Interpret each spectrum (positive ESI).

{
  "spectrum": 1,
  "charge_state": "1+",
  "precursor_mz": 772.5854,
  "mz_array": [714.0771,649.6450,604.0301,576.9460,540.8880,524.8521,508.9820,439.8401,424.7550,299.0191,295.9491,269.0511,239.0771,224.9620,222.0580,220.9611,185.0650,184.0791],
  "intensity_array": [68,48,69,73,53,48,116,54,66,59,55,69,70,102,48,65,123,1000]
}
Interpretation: Ion formula probably C43H83NO8P+. Some main peaks are unassigned, so the spectrum may be mixed. Retention time: 2407 s.

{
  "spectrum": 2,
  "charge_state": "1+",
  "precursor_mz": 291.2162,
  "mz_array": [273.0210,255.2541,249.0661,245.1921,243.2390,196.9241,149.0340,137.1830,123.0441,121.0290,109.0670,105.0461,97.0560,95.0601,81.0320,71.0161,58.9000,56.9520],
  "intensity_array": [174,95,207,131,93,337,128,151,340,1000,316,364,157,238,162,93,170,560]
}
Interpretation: No annotation. Retention time: 2408 s.

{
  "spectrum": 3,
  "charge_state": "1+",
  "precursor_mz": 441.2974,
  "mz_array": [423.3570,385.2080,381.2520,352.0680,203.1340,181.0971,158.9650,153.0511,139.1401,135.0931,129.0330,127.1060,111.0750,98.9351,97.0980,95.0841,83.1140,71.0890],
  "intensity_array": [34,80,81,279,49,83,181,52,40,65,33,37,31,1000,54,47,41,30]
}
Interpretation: Ion formula probably C26H42NaO4+. Another ion of the same compound would help confirm this. Some main peaks are unassigned, so the spectrum may be mixed. Retention time: 2408 s.

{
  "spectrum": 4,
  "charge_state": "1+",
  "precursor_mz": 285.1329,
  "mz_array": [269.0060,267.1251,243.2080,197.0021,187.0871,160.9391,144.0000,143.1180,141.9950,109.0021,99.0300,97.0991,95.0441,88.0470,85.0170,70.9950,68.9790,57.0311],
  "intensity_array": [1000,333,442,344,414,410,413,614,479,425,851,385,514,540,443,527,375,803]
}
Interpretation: No annotation. Retention time: 2408 s.

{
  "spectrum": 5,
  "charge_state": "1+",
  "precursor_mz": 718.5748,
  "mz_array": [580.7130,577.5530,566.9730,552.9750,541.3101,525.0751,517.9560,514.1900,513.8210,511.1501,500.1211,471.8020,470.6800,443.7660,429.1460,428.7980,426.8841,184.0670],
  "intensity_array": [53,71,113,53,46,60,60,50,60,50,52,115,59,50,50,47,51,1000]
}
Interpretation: Ion formula probably C40H81NO7P+. Some main peaks are unassigned, so the spectrum may be mixed. Retention time: 2408 s.

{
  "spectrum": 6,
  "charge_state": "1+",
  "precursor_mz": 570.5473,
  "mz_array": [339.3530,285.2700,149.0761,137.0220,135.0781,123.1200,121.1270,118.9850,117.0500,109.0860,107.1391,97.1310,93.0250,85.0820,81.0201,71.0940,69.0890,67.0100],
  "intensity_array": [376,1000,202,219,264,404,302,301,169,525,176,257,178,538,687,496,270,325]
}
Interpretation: No confident match or formula. Retention time: 2410 s.

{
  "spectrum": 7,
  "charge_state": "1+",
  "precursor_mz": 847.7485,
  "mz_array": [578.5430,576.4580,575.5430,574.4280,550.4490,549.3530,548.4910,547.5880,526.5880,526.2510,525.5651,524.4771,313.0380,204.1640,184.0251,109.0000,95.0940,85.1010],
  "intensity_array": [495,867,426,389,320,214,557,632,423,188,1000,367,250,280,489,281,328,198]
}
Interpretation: Ion formula probably C52H99N2O6+. Another ion of the same compound would help confirm this. Retention time: 2410 s.

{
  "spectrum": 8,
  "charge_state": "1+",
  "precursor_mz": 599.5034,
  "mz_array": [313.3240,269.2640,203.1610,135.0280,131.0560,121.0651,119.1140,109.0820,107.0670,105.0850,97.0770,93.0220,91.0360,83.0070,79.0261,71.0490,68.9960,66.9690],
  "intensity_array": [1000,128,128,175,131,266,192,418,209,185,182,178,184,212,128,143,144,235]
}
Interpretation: No confident match or formula. Retention time: 2410 s.

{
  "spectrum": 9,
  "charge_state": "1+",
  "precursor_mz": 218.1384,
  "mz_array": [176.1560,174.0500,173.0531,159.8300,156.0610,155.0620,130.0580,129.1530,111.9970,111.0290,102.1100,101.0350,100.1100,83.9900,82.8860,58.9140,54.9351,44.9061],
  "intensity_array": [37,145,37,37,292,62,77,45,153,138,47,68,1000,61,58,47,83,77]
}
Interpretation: Ion formula probably C10H20NO4+. Some main peaks are unassigned, so the spectrum may be mixed. Retention time: 2410 s.

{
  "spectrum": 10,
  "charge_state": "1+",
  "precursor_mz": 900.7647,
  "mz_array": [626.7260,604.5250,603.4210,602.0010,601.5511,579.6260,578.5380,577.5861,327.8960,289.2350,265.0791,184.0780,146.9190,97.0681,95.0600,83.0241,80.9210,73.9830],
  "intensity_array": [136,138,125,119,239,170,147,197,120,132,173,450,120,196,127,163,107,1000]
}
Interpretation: Ion formula probably C56H102NO7+. Some main peaks are unassigned, so the spectrum may be mixed. Retention time: 2411 s.

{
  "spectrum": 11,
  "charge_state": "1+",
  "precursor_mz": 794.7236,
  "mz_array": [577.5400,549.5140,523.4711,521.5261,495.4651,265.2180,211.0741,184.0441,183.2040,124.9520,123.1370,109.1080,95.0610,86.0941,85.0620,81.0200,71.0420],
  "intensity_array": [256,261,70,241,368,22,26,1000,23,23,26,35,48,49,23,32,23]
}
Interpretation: Ion formula probably C49H96NO6+. Retention time: 2412 s.

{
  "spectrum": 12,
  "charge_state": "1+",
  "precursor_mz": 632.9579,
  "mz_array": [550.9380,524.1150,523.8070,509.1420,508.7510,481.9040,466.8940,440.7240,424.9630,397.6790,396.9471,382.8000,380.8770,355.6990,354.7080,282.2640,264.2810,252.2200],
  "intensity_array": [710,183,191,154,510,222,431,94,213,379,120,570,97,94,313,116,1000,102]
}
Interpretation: Likely inorganic or metal-containing ion. (p = 0.65). Retention time: 2413 s.

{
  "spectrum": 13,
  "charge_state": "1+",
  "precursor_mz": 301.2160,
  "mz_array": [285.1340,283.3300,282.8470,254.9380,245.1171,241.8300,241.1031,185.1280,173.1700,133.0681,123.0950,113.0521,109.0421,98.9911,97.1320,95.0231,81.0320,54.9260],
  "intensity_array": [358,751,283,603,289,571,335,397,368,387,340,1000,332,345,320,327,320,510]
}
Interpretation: No annotation. Retention time: 2413 s.

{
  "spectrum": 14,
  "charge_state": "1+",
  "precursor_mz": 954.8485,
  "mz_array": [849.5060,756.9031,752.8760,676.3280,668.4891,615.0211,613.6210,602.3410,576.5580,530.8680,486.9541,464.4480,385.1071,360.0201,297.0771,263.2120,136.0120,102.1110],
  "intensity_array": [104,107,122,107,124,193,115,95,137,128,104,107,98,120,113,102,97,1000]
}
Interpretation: Ion formula probably C61H112NO6+. Retention time: 2414 s.

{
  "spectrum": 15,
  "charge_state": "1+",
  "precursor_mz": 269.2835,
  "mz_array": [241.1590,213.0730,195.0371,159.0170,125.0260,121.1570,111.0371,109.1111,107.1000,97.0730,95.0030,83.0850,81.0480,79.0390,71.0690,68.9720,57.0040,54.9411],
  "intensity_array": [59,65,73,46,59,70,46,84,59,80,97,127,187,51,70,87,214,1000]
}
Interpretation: Unknown. Retention time: 2414 s.

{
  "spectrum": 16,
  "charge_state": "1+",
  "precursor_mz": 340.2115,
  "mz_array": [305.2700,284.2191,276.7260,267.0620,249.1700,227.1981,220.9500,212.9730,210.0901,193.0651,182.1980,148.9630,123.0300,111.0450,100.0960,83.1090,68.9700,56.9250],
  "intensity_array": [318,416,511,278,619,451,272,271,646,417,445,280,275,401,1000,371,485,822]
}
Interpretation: Not annotated. Retention time: 2414 s.

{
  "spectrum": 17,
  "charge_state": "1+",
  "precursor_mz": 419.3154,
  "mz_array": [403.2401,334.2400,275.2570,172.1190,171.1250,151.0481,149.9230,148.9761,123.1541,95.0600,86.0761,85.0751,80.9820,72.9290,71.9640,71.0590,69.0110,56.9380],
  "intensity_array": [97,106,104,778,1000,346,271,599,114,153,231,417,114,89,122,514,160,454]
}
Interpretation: Ion formula probably C26H43O4+. This scan alone may not settle the call. Some main peaks are unassigned, so the spectrum may be mixed. Retention time: 2414 s.

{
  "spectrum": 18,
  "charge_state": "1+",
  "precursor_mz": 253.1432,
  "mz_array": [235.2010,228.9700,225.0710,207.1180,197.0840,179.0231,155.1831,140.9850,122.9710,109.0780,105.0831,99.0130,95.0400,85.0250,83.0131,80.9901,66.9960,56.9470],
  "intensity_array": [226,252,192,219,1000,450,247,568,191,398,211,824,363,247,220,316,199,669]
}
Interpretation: No annotation. Retention time: 2415 s.

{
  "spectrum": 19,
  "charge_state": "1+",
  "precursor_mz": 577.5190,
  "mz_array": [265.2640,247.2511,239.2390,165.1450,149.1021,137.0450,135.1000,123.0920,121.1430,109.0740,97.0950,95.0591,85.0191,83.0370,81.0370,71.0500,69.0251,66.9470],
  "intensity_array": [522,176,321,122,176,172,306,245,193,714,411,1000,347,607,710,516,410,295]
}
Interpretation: No annotation. Retention time: 2416 s.

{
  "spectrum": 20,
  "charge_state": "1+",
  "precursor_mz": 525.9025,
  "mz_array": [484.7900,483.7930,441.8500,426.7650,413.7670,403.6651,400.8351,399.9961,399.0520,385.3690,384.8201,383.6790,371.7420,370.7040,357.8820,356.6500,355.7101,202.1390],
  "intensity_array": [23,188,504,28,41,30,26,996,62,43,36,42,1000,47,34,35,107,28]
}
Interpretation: Likely inorganic or metal-containing ion. (p = 0.65). Retention time: 2416 s.

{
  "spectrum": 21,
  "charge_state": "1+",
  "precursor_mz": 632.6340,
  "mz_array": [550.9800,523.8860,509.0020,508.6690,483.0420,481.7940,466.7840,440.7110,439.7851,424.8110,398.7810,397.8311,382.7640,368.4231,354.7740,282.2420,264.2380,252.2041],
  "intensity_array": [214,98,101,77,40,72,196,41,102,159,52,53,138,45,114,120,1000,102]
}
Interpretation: Likely inorganic or metal-containing ion. (p = 0.65). Retention time: 2417 s.

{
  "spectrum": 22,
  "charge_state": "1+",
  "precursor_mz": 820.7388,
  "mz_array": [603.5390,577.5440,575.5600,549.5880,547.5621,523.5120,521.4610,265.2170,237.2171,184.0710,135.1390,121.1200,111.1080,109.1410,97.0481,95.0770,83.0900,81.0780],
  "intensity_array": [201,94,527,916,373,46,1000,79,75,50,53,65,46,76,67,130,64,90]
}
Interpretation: Ion formula probably C51H98NO6+. Retention time: 2417 s.

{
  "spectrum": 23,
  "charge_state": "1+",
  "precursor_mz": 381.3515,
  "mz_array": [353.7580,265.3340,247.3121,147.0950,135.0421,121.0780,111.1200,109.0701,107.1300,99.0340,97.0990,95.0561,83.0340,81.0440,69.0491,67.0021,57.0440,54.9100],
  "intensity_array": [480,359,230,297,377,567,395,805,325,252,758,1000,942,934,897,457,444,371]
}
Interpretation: Unknown. Retention time: 2418 s.

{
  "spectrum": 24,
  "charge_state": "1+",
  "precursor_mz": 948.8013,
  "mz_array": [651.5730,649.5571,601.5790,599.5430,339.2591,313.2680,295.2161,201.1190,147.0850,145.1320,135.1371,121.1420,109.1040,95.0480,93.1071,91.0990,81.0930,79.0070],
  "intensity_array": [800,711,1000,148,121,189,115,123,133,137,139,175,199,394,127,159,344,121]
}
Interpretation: Ion formula C61H106NO6+; adduct and structure open. Retention time: 2419 s.

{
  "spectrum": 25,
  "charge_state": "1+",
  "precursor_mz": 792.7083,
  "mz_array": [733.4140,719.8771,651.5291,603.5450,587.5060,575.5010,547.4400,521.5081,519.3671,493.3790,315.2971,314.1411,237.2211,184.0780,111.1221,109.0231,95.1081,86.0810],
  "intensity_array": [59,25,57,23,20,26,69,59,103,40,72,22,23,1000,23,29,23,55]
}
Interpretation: Ion formula probably C49H94NO6+. Some main peaks are unassigned, so the spectrum may be mixed. Retention time: 2420 s.

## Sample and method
Organism or sample type: Homo sapiens
MS platform: Orbitrap Eclipse
Sample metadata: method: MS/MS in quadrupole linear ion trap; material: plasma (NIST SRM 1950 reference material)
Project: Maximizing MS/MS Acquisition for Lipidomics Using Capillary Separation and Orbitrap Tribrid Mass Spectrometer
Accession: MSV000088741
